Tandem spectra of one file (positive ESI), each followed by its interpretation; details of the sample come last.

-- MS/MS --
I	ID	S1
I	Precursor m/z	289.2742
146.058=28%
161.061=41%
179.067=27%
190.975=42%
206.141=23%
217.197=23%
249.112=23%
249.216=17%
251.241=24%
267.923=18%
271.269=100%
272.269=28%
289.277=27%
Tentative composition C17H37O3+. Another ion of the same compound would help confirm this. Much of the strong signal is not assigned to this ion. Observed at 8.2 min.

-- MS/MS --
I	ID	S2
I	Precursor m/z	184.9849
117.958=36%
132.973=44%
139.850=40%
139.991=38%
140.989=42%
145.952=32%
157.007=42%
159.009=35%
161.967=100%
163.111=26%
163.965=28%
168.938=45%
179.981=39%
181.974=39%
Likely inorganic or metal-containing ion. This scan alone may not settle the call. Observed at 9.3 min.

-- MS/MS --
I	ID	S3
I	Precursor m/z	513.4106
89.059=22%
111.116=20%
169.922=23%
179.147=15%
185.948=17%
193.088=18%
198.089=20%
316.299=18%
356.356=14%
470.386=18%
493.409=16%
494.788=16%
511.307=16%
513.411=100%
Composition C28H58NaO6+; not identified further. Another ion of the same compound would help confirm this. Observed at 8.9 min.

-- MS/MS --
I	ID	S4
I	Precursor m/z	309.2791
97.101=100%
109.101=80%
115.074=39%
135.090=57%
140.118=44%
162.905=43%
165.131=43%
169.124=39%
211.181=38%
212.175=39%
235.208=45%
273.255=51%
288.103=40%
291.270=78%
Composition C20H37O2+; not identified further. Much of the strong signal is not assigned to this ion. Observed at 8.2 min.

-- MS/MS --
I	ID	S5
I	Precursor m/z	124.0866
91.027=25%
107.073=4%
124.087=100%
Tentative composition C6H10N3+. This scan alone may not settle the call. Observed at 8.3 min.

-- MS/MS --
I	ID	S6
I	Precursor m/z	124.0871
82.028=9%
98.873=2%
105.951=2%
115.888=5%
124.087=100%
Composition C6H10N3+; not identified further. This scan alone may not settle the call. Observed at 9.4 min.

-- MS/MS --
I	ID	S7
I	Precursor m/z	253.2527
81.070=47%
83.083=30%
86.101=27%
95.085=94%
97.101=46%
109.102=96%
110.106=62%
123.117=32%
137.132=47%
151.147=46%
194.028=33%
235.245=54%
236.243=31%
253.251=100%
C17H33O+; most likely C17H32O as [M+H]+. No structure assigned. Observed at 8.1 min.

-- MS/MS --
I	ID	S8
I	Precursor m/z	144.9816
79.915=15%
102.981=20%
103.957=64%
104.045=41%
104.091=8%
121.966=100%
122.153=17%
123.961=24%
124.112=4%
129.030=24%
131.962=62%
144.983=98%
Likely inorganic or metal-containing ion. Observed at 9.3 min.

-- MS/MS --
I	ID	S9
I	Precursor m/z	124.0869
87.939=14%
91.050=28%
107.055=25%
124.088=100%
Tentative composition C6H10N3+. This scan alone may not settle the call. Observed at 8.3 min.

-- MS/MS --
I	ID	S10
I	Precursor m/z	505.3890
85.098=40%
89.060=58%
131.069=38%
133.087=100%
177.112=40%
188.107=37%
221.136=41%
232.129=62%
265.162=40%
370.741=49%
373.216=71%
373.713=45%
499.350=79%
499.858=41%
Fragments with one fitting formula: 89.060 C4H9O2+. Possible markers: 89.060 (polyethylene glycol unit). No confident formula. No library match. Observed at 8.7 min.

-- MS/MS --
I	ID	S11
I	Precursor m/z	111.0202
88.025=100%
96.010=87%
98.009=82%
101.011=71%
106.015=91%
Tentative composition C2H8O3P+. This scan alone may not settle the call. Much of the strong signal is not assigned to this ion. Observed at 8.3 min.

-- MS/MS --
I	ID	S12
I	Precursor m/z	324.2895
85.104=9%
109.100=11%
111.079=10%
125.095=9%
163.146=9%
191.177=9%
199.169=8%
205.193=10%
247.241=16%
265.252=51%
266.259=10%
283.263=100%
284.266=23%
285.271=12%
Tentative composition C20H38NO2+. Observed at 8.1 min.
Peaks: 109.100: C8H13+; 125.095: C8H13O+; 199.169: C12H23O2+; 247.241: C18H31+; 265.252: C18H33O+; 283.263: C18H35O2+

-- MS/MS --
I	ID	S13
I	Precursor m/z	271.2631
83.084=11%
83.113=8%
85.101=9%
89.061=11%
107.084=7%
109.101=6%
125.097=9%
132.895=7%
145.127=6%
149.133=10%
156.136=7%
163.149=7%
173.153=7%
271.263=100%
Composition C17H35O2+; not identified further. Observed at 8.2 min.

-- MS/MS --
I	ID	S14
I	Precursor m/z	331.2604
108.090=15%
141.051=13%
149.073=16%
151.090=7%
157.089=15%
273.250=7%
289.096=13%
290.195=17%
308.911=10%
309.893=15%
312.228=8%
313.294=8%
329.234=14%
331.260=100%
Composition C20H36NaO2+; not identified further. Another ion of the same compound would help confirm this. Observed at 8.2 min.

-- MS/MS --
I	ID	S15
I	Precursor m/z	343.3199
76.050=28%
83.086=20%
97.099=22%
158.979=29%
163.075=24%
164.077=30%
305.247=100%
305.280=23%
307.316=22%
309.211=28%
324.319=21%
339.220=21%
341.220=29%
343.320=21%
Composition C21H43O3+; not identified further. This scan alone may not settle the call. Much of the strong signal is not assigned to this ion. Observed at 8.1 min.

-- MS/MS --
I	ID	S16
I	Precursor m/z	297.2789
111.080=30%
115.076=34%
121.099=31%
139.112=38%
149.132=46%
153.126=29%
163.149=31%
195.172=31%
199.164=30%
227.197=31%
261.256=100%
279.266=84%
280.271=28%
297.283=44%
Composition C19H37O2+; not identified further. Much of the strong signal is not assigned to this ion. Observed at 8.3 min.

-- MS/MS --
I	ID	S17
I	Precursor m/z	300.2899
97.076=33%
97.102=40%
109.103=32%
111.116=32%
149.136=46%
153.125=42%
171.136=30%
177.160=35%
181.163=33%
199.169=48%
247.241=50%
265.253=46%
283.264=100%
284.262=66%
A weak lead: FA 18:1, C18H34O2, [M+NH4]+. Much of the strong signal is not assigned to this ion. Observed at 8.0 min.

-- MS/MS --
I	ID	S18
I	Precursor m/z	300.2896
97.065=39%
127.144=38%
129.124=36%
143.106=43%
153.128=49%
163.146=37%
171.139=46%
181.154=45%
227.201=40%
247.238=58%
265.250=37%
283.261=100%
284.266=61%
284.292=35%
Tentative composition C18H38NO2+. Much of the strong signal is not assigned to this ion. Observed at 8.0 min.

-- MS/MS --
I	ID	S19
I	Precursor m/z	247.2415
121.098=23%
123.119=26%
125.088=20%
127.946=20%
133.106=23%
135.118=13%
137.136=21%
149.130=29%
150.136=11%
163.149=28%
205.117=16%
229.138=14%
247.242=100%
Tentative composition C18H31+. May be an in-source fragment. Much of the strong signal is not assigned to this ion. Observed at 8.1 min.

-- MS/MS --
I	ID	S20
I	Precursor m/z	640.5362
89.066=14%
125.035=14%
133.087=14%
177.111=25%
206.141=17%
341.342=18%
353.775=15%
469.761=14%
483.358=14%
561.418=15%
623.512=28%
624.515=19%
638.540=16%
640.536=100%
Tentative composition C34H74NO9+. This scan alone may not settle the call. Observed at 8.8 min.

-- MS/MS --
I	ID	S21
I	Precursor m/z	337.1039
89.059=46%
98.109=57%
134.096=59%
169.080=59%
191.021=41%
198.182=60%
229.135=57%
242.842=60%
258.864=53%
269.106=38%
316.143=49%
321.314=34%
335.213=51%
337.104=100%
Fragments with one fitting formula: 134.096 C9H12N+, 89.059 C4H9O2+. Possible markers: 89.059 (polyethylene glycol unit). No confident formula. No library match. Observed at 8.9 min.

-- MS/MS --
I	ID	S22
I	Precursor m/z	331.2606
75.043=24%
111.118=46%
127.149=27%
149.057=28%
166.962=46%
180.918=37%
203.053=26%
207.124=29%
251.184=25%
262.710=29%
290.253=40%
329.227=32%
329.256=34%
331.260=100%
Tentative composition C20H36NaO2+. Another ion of the same compound would help confirm this. Much of the strong signal is not assigned to this ion. Observed at 8.2 min.

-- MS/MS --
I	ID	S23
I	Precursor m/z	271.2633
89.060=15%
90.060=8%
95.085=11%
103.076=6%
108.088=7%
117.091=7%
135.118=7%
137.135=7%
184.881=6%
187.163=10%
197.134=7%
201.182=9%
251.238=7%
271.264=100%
Tentative composition C17H35O2+. Observed at 8.2 min.

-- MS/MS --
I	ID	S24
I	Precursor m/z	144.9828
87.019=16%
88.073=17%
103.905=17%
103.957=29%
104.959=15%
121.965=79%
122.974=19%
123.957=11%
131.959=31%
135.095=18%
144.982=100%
Likely inorganic or metal-containing ion. This scan alone may not settle the call. Observed at 9.3 min.

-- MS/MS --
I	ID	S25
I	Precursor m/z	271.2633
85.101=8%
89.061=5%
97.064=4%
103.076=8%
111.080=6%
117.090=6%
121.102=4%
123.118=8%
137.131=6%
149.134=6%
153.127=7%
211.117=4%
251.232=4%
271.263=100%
Composition C17H35O2+; not identified further. Observed at 8.1 min.

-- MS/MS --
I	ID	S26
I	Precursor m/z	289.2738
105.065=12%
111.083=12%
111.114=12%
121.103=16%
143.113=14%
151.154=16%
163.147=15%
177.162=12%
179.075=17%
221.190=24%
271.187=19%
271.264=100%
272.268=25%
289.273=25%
Tentative composition C17H37O3+. Much of the strong signal is not assigned to this ion. Observed at 8.2 min.

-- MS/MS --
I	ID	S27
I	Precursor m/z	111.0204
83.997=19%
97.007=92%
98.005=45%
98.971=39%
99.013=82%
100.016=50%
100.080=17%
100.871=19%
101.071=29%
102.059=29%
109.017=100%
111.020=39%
Tentative composition C2H8O3P+. This scan alone may not settle the call. Much of the strong signal is not assigned to this ion. Observed at 8.3 min.

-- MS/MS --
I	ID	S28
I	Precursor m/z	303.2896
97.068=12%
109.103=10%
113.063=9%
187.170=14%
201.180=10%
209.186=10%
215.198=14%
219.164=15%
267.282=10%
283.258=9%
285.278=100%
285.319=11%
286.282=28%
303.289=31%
Tentative composition C18H39O3+. Observed at 8.5 min.
Peaks: 187.170: C11H23O2+; 285.278: C18H37O2+; 303.289: C18H39O3+ precursor

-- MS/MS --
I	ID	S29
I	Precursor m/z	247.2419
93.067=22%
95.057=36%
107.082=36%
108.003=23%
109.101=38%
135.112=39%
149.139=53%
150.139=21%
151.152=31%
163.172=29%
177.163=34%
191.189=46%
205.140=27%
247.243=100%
Composition C18H31+; not identified further. Another ion of the same compound would help confirm this. Much of the strong signal is not assigned to this ion. Observed at 8.1 min.

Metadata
Species named by the depositors: Homo sapiens
Acquired on: maXis
Method: UPLC-Q-TOF maXis positive mode
Material: personal beauty product
Dataset: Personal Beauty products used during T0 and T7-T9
